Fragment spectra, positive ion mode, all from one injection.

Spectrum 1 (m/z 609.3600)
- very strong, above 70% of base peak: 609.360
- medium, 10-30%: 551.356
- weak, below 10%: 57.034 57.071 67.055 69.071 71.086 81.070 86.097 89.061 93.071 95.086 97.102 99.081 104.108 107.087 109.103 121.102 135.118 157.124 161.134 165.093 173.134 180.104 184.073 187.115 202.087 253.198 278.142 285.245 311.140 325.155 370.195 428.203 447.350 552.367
Fragments with one fitting formula: 135.118 C10H15+, 107.087 C8H11+, 104.108 C5H14NO+, 99.081 C6H11O+, 95.086 C7H11+, 93.071 C7H9+, 89.061 C4H9O2+, 86.097 C5H12N+, 81.070 C6H9+, 71.086 C5H11+, 69.071 C5H9+, 67.055 C5H7+, 57.071 C4H9+, 57.034 C3H5O+. It comes off at 5.5 min.

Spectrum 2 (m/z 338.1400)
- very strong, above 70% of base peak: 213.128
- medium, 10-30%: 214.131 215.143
Candidate ion formulas, none certain: C20H20NO4+ (score 0.13, explains 82%). It comes off at 4.2 min.

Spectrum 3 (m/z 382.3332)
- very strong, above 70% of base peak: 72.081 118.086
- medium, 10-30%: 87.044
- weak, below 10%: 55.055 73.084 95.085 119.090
A weak lead: FA 18:1 amide of valine, C23H43NO3, [M+H]+. It comes off at 5.8 min.
Peaks:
- 55.055 C4H7+
- 72.081 C4H10N+
- 87.044 C4H7O2+
- 95.085 C7H11+
- 118.086 C5H12NO2+

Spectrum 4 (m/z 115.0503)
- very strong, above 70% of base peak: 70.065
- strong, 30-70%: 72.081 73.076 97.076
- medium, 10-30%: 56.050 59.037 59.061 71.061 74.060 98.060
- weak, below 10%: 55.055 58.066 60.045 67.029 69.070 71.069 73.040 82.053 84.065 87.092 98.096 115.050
Ion formula probably C4H7N2O2+. This spectrum alone may not be enough to confirm it. Much of the strong signal is not assigned to this ion. It comes off at 6.3 min.

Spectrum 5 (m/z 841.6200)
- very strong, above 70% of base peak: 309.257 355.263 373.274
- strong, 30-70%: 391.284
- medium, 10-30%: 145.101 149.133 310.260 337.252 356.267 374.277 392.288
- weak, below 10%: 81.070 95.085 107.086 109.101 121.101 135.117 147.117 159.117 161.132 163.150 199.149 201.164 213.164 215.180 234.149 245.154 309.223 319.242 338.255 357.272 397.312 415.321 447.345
Fragments with one fitting formula: 161.132 C12H17+, 159.117 C12H15+, 149.133 C11H17+, 147.117 C11H15+, 145.101 C11H13+, 109.101 C8H13+, 107.086 C8H11+, 95.085 C7H11+, 81.070 C6H9+. It comes off at 4.8 min.

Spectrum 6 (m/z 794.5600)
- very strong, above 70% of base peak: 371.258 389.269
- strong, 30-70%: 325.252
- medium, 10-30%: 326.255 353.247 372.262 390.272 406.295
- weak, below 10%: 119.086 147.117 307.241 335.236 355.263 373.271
Ion formula probably C48H76NO8+. This ion alone may not settle the call. It comes off at 4.9 min.
Peaks:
- 119.086 C9H11+
- 147.117 C11H15+
- 307.241 C23H31+
- 325.252 C23H33O+
- 335.236 C24H31O+
- 353.247 C24H33O2+
- 355.263 C24H35O2+
- 371.258 C24H35O3+
- 389.269 C24H37O4+
- 406.295 C24H40NO4+

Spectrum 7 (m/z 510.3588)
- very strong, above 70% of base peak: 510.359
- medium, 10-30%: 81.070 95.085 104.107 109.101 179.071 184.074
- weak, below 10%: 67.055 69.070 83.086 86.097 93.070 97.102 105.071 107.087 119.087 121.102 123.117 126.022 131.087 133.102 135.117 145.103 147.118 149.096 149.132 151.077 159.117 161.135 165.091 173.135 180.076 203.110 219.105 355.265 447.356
Fragments with one fitting formula: 159.117 C12H15+, 149.132 C11H17+, 149.096 C10H13O+, 135.117 C10H15+, 133.102 C10H13+, 123.117 C9H15+, 121.102 C9H13+, 109.101 C8H13+, 105.071 C8H9+, 104.107 C5H14NO+, 97.102 C7H13+, 95.085 C7H11+, 93.070 C7H9+, 86.097 C5H12N+, 83.086 C6H11+, 81.070 C6H9+, 69.070 C5H9+, 67.055 C5H7+. It comes off at 4.7 min.

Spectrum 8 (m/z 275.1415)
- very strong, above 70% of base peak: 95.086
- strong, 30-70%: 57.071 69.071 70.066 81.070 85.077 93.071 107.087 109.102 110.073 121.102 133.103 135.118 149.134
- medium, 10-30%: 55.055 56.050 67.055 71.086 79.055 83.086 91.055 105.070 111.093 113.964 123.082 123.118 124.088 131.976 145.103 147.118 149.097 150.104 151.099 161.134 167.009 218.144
Fragments with one fitting formula: 123.118 C9H15+, 105.070 C8H9+, 95.086 C7H11+, 93.071 C7H9+, 91.055 C7H7+, 85.077 C4H9N2+, 83.086 C6H11+, 81.070 C6H9+, 79.055 C6H7+, 71.086 C5H11+, 70.066 C4H8N+, 69.071 C5H9+, 67.055 C5H7+, 57.071 C4H9+, 56.050 C3H6N+, 55.055 C4H7+. It comes off at 5.6 min.

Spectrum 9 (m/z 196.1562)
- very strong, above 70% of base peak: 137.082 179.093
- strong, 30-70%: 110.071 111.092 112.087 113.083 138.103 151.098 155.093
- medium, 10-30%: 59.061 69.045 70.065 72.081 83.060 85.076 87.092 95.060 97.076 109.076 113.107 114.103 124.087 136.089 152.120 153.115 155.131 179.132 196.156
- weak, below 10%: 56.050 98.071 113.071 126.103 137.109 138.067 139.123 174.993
Ion formula probably C9H18N5+. It comes off at 5.8 min.
Peaks:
- 56.050 C3H6N+
- 59.061 C2H7N2+
- 69.045 C3H5N2+
- 70.065 C4H8N+
- 72.081 C4H10N+
- 83.060 C4H7N2+
- 85.076 C4H9N2+
- 87.092 C4H11N2+
- 95.060 C5H7N2+
- 97.076 C5H9N2+ loss of C4H9N3
- 98.071 C4H8N3+ loss of C5H10N2
- 109.076 C6H9N2+ loss of C3H9N3
- 110.071 C5H8N3+ loss of C4H10N2
- 111.092 C6H11N2+ loss of C3H7N3
- 112.087 C5H10N3+ loss of C4H8N2
- 113.107 C6H13N2+ loss of C3H5N3
- 114.103 C5H12N3+ loss of C4H6N2
- 124.087 C6H10N3+ loss of C3H8N2
- 126.103 C6H12N3+ loss of C3H6N2
- 137.082 C6H9N4+ loss of C3H9N
- 138.103 C7H12N3+ loss of C2H6N2
- 139.123 C8H15N2+ loss of CH3N3
- 151.098 C7H11N4+ loss of C2H7N
- 196.156 precursor

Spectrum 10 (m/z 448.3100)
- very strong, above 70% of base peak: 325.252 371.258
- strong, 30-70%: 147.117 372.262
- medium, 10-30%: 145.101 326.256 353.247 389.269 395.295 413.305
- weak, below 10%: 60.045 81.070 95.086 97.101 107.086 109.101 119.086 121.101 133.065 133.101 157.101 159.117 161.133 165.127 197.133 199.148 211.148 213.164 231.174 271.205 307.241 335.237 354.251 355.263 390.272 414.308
Fragments with one fitting formula: 161.133 C12H17+, 159.117 C12H15+, 147.117 C11H15+, 145.101 C11H13+, 133.101 C10H13+, 121.101 C9H13+, 119.086 C9H11+, 109.101 C8H13+, 107.086 C8H11+, 97.101 C7H13+, 95.086 C7H11+, 81.070 C6H9+, 60.045 C2H6NO+. It comes off at 4.9 min.

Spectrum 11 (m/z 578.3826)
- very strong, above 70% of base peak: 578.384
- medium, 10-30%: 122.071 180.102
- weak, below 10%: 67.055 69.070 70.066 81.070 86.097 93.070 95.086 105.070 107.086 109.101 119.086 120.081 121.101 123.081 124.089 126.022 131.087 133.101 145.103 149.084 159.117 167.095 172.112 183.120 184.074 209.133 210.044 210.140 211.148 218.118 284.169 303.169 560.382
Fragments with one fitting formula: 172.112 C12H14N+, 159.117 C12H15+, 133.101 C10H13+, 123.081 C8H11O+, 121.101 C9H13+, 120.081 C8H10N+, 119.086 C9H11+, 109.101 C8H13+, 107.086 C8H11+, 105.070 C8H9+, 95.086 C7H11+, 93.070 C7H9+, 86.097 C5H12N+, 81.070 C6H9+, 70.066 C4H8N+, 69.070 C5H9+, 67.055 C5H7+. It comes off at 4.1 min.

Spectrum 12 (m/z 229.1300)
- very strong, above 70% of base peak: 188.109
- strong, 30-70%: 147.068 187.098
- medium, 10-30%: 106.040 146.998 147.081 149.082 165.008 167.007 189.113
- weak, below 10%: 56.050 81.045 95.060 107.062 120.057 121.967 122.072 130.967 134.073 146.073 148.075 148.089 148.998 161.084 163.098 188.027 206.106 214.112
Fragments with one fitting formula: 95.060 C5H7N2+, 81.045 C4H5N2+, 56.050 C3H6N+. It comes off at 6.6 min.

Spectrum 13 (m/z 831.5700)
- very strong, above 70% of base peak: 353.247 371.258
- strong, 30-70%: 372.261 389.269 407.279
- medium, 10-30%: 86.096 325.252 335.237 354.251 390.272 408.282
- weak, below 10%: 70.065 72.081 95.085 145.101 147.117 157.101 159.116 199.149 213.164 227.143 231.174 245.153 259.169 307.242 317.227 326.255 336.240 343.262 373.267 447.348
Fragments with one fitting formula: 86.096 C5H12N+, 70.065 C4H8N+. It comes off at 3.7 min.

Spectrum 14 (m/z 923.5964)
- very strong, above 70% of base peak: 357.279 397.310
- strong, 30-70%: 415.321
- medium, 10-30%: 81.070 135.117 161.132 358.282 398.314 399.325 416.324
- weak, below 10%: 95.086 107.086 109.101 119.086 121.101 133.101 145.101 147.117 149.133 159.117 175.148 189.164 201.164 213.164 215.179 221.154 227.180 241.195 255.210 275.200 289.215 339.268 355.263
Fragments with one fitting formula: 161.132 C12H17+, 159.117 C12H15+, 149.133 C11H17+, 147.117 C11H15+, 145.101 C11H13+, 135.117 C10H15+, 133.101 C10H13+, 121.101 C9H13+, 109.101 C8H13+, 107.086 C8H11+, 95.086 C7H11+, 81.070 C6H9+. It comes off at 4.6 min.

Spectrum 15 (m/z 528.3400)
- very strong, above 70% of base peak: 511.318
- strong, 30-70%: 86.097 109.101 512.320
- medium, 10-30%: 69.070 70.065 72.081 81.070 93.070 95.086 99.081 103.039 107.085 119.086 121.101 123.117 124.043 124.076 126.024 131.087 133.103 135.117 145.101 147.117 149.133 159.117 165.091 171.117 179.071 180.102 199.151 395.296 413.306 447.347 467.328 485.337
Precursor loses HNCO to 485.337. Fragments with one fitting formula: 171.117 C13H15+, 159.117 C12H15+, 149.133 C11H17+, 147.117 C11H15+, 145.101 C11H13+, 135.117 C10H15+, 123.117 C9H15+, 121.101 C9H13+, 119.086 C9H11+, 109.101 C8H13+, 107.085 C8H11+, 103.039 C4H7O3+, 99.081 C6H11O+, 95.086 C7H11+, 93.070 C7H9+, 86.097 C5H12N+, 81.070 C6H9+, 72.081 C4H10N+, 70.065 C4H8N+, 69.070 C5H9+. It comes off at 3.6 min.

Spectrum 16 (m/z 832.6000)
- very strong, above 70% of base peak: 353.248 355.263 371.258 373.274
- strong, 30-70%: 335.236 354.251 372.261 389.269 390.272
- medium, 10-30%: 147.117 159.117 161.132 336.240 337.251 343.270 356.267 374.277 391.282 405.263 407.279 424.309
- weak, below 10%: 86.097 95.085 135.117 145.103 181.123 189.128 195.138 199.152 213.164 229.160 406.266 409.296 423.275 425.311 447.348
Fragments with one fitting formula: 161.132 C12H17+, 159.117 C12H15+, 147.117 C11H15+, 135.117 C10H15+, 95.085 C7H11+, 86.097 C5H12N+. It comes off at 4.3 min.

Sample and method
Sample origin: Mus musculus
Acquired on: Q Exactive
Run details: genotype: Ldlr knockout; material: feces; treatment: air (control); method: RPLC positive mode Q Exactive; time: age 15 weeks; health: healthy; medium: high-fat diet
Project: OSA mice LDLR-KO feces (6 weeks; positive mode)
